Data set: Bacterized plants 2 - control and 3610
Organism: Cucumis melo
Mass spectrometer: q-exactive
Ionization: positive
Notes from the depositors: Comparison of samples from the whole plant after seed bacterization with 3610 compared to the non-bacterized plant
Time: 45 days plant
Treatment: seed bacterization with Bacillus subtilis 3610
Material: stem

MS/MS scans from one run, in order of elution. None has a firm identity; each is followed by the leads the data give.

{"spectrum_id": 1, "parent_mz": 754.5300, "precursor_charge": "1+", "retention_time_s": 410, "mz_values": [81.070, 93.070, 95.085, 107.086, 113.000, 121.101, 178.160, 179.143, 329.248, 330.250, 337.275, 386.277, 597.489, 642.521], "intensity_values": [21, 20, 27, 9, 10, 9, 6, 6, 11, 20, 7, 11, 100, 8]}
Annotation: Ion formula probably C42H75NO8P+. What was isolated is the M+2 isotope of that ion. (p = 0.62)

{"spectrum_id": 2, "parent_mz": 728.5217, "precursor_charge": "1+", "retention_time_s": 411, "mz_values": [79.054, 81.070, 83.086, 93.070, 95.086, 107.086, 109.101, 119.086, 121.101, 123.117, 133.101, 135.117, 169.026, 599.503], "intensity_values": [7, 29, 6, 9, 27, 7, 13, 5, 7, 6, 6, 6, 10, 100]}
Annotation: [M+NH4]+ of C40H71O8P; probably CCCCCC=CCC=CCCCCCCCC(=O)OCC(COP(=O)(O)OC)OC(=O)CCCCCCCC=CCC=CCCCCC or a near isomer. Likely class: Glycerophospholipids. (p = 0.74).
Assigned peaks: 599.503: C39H67O4+ | 169.026: C4H10O5P+ | 135.117: C10H15+ | 133.101: C10H13+ | 123.117: C9H15+ | 119.086: C9H11+ | 109.101: C8H13+ | 107.086: C8H11+ | 95.086: C7H11+ | 93.070: C7H9+ | 83.086: C6H11+ | 81.070: C6H9+ | 79.054: C6H7+
Possible structures for C40H71O8P [M+NH4]+ (probability): CCCCCC=CCC=CCCCCCCCC(=O)OCC(COP(=O)(O)OC)OC(=O)CCCCCCCC=CCC=CCCCCC, p=0.74 | CCC=CCC=CCC=CCCCCCCCCCC(=O)OC(COC(=O)CCCCCCCC=CCCCCCC)COP(=O)(O)OC, p=0.03 | other, p=0.23

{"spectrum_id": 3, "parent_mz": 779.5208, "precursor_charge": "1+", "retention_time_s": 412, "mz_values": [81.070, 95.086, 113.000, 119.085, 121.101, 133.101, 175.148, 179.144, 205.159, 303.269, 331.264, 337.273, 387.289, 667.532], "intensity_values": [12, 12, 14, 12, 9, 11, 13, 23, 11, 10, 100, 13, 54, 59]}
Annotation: By mass alone: 133.101 C10H13+, 119.085 C9H11+, 95.086 C7H11+, 81.070 C6H9+.
